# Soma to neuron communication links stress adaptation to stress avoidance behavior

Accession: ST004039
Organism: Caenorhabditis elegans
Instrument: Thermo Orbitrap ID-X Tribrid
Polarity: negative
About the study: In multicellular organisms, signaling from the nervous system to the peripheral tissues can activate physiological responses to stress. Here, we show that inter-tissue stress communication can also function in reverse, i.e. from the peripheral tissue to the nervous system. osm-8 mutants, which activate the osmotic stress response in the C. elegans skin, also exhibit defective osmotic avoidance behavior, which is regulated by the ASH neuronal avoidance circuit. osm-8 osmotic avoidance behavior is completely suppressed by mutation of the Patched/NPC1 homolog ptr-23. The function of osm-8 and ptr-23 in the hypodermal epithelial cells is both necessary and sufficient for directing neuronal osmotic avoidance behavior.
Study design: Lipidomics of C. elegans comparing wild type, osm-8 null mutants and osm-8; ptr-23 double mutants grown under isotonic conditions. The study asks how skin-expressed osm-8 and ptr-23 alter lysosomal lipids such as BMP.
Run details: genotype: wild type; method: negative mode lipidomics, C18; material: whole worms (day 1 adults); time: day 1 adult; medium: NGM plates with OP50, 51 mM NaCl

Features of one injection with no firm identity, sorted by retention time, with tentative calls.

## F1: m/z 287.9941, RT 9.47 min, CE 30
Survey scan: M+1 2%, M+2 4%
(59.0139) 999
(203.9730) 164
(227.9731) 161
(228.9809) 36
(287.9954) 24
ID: Mass differences fit C2H4O2 to 227.9731. Formula candidates: C8H8N3O5P2- 0.64; C6H11NO8PS- 0.15. The first would be C8H9N3O5P2 as [M-H]-. If C8H8N3O5P2-: peaks explained: 227.9731 C6H4N3O3P2-, 203.9730 C4H4N3O3P2-, 59.0139 C2H3O2-.

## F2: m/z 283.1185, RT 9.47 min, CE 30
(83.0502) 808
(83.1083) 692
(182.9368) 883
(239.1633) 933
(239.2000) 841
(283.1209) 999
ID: Best ion formula, uncertain: C14H19O6-. This scan alone may not settle the call. The spectrum may be mixed.

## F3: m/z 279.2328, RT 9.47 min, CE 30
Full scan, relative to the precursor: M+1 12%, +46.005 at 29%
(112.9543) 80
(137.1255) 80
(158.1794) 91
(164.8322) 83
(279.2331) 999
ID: Best ion formula, uncertain: C18H31O2-. This scan alone may not settle the call.

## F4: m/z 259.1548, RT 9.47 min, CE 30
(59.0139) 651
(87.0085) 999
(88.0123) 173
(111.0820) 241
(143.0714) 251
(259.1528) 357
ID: Likely formula C12H22O3 ([M+HCOO]-, ion C13H23O5-). The spectrum may be mixed.
Annotated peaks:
59.0139 C2H3O2-
87.0085 C3H3O3- (C10H20O2 lost)
111.0820 C7H11O- (C6H12O4 lost)
143.0714 C7H11O3- (C6H12O2 lost)
259.1528 C13H23O5- precursor

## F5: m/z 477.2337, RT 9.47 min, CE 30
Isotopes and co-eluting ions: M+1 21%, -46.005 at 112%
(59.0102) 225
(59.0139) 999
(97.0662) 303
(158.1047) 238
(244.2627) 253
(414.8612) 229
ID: The ion is C22H37O11-. This scan alone may not settle the call.
Annotated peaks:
59.0139 C2H3O2-
97.0662 C6H9O-

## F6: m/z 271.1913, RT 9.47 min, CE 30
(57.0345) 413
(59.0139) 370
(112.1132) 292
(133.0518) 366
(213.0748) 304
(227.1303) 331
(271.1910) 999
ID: Best ion formula, uncertain: C15H27O4-. This scan alone may not settle the call. The spectrum may be mixed.

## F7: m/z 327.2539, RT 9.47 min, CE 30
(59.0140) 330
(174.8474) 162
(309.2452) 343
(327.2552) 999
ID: The ion is C19H35O4-. The spectrum may be mixed.

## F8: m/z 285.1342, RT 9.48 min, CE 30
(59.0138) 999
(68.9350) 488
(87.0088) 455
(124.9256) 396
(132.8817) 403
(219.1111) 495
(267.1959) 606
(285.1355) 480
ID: The ion is C14H21O6-. This scan alone may not settle the call. The spectrum may be mixed.

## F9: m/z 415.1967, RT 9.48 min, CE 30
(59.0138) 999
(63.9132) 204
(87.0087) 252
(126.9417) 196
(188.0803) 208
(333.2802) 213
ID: The ion is C20H31O9-. This scan alone may not settle the call. The spectrum may be mixed.
Annotated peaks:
59.0138 C2H3O2-
87.0087 C3H3O3-

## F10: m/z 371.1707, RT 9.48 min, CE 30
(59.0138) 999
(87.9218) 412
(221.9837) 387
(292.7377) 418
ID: The ion is C18H27O8-. This scan alone may not settle the call. Much of the strong signal is not assigned to this ion. The spectrum may be mixed.

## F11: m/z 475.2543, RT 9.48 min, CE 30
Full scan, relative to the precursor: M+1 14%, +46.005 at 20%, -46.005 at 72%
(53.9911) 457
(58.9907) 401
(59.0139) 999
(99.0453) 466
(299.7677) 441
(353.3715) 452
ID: The ion is C23H39O10-. This scan alone may not settle the call. Much of the strong signal is not assigned to this ion.

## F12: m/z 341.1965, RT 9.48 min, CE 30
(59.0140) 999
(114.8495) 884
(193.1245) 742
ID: Best ion formula, uncertain: C18H29O6-. The spectrum may be mixed.

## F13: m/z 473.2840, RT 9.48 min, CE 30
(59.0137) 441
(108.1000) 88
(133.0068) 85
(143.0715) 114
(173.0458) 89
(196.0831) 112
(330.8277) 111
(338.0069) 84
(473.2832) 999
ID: Unknown. The spectrum may be mixed.

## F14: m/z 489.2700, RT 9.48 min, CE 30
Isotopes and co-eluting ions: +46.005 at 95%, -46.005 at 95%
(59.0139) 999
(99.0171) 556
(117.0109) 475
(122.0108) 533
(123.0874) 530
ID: Best ion formula, uncertain: C24H41O10-. This scan alone may not settle the call. Much of the strong signal is not assigned to this ion.

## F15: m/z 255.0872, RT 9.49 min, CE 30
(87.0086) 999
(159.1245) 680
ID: Best ion formula, uncertain: C12H15O6-. This scan alone may not settle the call. The spectrum may be mixed.
Annotated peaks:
87.0086 C3H3O3- (C9H12O3 lost)

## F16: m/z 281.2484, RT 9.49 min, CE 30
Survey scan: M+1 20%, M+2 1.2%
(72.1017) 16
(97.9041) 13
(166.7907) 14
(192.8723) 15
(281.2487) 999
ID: Best ion formula, uncertain: C18H33O2-. This scan alone may not settle the call.

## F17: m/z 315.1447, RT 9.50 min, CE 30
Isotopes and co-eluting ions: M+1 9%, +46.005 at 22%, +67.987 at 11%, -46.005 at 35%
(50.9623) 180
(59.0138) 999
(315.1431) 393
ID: The ion is C15H23O7-. This scan alone may not settle the call.
Annotated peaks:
59.0138 C2H3O2-
315.1431 C15H23O7- precursor

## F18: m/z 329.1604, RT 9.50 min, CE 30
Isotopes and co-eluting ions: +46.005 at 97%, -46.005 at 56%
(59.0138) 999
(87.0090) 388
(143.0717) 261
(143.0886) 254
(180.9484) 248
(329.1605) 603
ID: Best ion formula, uncertain: C16H25O7-. This scan alone may not settle the call.
Annotated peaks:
59.0138 C2H3O2-
87.0090 C3H3O3-
143.0717 C7H11O3- (C9H14O4 lost)
329.1605 C16H25O7- precursor

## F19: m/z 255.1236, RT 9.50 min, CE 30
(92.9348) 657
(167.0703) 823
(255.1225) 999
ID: Best ion formula, uncertain: C13H19O5-. This scan alone may not settle the call. The spectrum may be mixed.

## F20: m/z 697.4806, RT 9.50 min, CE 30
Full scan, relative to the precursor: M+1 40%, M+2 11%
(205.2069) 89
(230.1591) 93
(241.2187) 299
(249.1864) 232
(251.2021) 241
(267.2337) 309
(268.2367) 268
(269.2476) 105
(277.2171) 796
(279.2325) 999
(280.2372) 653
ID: Tentatively CCCCCC=CCC=CCCCCCCCC(=O)OC(COC(=O)CCCCCCCC=CCCCCCCC)COP(=O)(O)OC or a related isomer (C39H71O8P, [M-H]-). Likely class: Glycerophospholipids.
Annotated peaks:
249.1864 C16H25O2-
251.2021 C16H27O2-
267.2337 C17H31O2-
269.2476 C17H33O2-
277.2171 C18H29O2-
279.2325 C18H31O2-
Ranked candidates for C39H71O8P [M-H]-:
CCCCCC=CCC=CCCCCCCCC(=O)OC(COC(=O)CCCCCCCC=CCCCCCCC)COP(=O)(O)OC (36%)
CCC=CCC=CCC=CCCCCCCCCCC(=O)OC(COC(=O)CCCCCCCCCCCCCC)COP(=O)(O)OC (10%)
CCC=CCC=CCC=CCCCCCCCC(=O)OC(COC(=O)CCCCCCCCCCCCCCC)COP(=O)(O)OCC (7%)
other (47%)

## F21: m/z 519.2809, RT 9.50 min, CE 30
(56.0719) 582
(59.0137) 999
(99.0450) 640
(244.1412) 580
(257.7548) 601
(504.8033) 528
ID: Best ion formula, uncertain: C25H43O11-. This scan alone may not settle the call. Much of the strong signal is not assigned to this ion. The spectrum may be mixed.

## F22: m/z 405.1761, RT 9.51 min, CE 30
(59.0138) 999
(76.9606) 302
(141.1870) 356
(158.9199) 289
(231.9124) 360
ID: Best ion formula, uncertain: C18H29O10-. Much of the strong signal is not assigned to this ion. The spectrum may be mixed.

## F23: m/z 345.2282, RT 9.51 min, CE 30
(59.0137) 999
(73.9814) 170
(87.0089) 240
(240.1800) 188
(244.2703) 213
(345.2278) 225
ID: The ion is C18H33O6-. This scan alone may not settle the call. The spectrum may be mixed.
Annotated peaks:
59.0137 C2H3O2-
87.0089 C3H3O3-
345.2278 C18H33O6- precursor

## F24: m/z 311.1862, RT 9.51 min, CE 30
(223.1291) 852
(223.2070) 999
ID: Likely formula C17H28O5 ([M-H]-, ion C17H27O5-). This scan alone may not settle the call. The spectrum may be mixed.
Annotated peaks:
223.2070 C15H27O- (C2O4 lost)
Ranked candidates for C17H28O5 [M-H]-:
COC(C)(C)CCCC(C)CC=C(C(=O)O)C(C)=CC(=O)O (39%)
other (61%)

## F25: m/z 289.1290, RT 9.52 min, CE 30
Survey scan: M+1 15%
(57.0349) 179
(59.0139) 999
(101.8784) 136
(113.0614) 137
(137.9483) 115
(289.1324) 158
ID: Best ion formula, uncertain: C13H21O7-.
Annotated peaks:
57.0349 C3H5O-
59.0139 C2H3O2-
113.0614 C6H9O2- (C7H12O5 lost)
289.1324 C13H21O7- precursor
